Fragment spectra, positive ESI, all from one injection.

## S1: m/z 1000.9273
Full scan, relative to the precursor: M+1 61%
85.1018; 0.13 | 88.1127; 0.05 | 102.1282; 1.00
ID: Tentative composition C64H122NO6+. Class: Glycerolipids. Estimated probability 0.83. Elutes at 1715 s. Energy setting: 30.
Peak formulas, by exact mass: 85.1018: C6H13+

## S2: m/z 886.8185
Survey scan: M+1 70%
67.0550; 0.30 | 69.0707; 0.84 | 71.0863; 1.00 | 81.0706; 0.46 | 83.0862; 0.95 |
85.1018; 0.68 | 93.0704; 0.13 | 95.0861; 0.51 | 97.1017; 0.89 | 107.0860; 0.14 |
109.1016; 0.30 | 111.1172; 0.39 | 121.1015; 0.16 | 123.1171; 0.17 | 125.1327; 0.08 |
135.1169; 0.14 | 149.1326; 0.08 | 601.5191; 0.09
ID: C57H108NO5+; most likely C57H104O5 as [M+NH4]+. No structure assigned. Estimated probability 0.86. Elutes at 1718 s. Energy setting: 30.
Peak formulas, by exact mass: 67.0550: C5H7+; 69.0707: C5H9+; 71.0863: C5H11+; 81.0706: C6H9+; 83.0862: C6H11+; 85.1018: C6H13+; 93.0704: C7H9+; 95.0861: C7H11+; 97.1017: C7H13+; 107.0860: C8H11+; 109.1016: C8H13+; 111.1172: C8H15+; 121.1015: C9H13+; 123.1171: C9H15+; 125.1327: C9H17+; 135.1169: C10H15+; 149.1326: C11H17+; 601.5191: C39H69O4+

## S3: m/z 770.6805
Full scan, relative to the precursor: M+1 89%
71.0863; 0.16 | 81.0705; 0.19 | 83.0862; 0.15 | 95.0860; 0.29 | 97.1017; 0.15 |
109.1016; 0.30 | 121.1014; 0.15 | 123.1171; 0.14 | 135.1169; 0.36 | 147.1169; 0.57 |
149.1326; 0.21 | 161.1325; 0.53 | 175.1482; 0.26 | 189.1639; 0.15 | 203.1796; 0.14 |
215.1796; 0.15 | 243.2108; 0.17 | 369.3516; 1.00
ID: C53H88NO2+; most likely C53H84O2 as [M+NH4]+. No structure assigned. Estimated probability 0.94. Elutes at 1720 s. Energy setting: 30.
Peak formulas, by exact mass: 71.0863: C5H11+; 81.0705: C6H9+; 83.0862: C6H11+; 95.0860: C7H11+; 97.1017: C7H13+; 109.1016: C8H13+; 121.1014: C9H13+; 123.1171: C9H15+; 135.1169: C10H15+; 147.1169: C11H15+; 149.1326: C11H17+; 161.1325: C12H17+; 175.1482: C13H19+; 189.1639: C14H21+; 203.1796: C15H23+; 215.1796: C16H23+; 243.2108: C18H27+; 369.3516: C27H45+

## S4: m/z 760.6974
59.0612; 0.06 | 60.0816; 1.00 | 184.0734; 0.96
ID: By mass alone: 60.0816 C3H10N+, 59.0612 C2H7N2+. Elutes at 1720 s. Energy setting: 30.

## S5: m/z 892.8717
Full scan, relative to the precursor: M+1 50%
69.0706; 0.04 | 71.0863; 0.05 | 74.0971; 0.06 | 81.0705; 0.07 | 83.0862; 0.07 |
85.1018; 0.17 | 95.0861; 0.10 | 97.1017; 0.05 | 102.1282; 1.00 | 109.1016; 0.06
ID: By mass alone: 109.1016 C8H13+, 102.1282 C6H16N+, 97.1017 C7H13+, 95.0861 C7H11+, 85.1018 C6H13+, 83.0862 C6H11+, 81.0705 C6H9+, 74.0971 C4H12N+. Elutes at 1721 s. Energy setting: 30.

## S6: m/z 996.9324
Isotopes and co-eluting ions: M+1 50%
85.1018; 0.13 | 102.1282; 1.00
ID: Tentative composition C65H122NO5+. Another ion of the same compound would help confirm this. Estimated probability 0.82. Elutes at 1722 s. Energy setting: 30.
Peak formulas, by exact mass: 85.1018: C6H13+; 102.1282: C6H16N+

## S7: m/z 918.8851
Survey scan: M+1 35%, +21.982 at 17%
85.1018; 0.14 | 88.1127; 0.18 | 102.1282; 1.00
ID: Tentative composition C59H116NO5+. This spectrum alone may not be enough to confirm it. Estimated probability 0.63. Elutes at 1724 s. Energy setting: 30.
Peak formulas, by exact mass: 85.1018: C6H13+

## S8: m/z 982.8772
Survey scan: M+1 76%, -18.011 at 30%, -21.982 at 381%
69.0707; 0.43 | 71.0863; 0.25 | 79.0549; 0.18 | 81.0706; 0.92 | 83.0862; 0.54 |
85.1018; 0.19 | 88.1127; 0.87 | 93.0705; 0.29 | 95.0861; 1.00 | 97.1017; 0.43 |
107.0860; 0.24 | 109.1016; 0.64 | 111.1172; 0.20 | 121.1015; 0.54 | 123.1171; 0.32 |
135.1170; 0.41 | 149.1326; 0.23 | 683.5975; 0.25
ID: Tentative composition C63H116NO6+. Estimated probability 0.69. Elutes at 1725 s. Energy setting: 30.
Peak formulas, by exact mass: 69.0707: C5H9+; 71.0863: C5H11+; 79.0549: C6H7+; 81.0706: C6H9+; 83.0862: C6H11+; 85.1018: C6H13+; 93.0705: C7H9+; 95.0861: C7H11+; 97.1017: C7H13+; 107.0860: C8H11+; 109.1016: C8H13+; 111.1172: C8H15+; 121.1015: C9H13+; 123.1171: C9H15+; 135.1170: C10H15+; 149.1326: C11H17+; 683.5975: C45H79O4+

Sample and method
Organism or sample type: Homo sapiens
Mass spectrometer: Thermo Q Exactive Orbitrap
Strain: MiaPaCa-2
Extract: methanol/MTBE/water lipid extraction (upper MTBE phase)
Material: pancreatic cancer cells
Run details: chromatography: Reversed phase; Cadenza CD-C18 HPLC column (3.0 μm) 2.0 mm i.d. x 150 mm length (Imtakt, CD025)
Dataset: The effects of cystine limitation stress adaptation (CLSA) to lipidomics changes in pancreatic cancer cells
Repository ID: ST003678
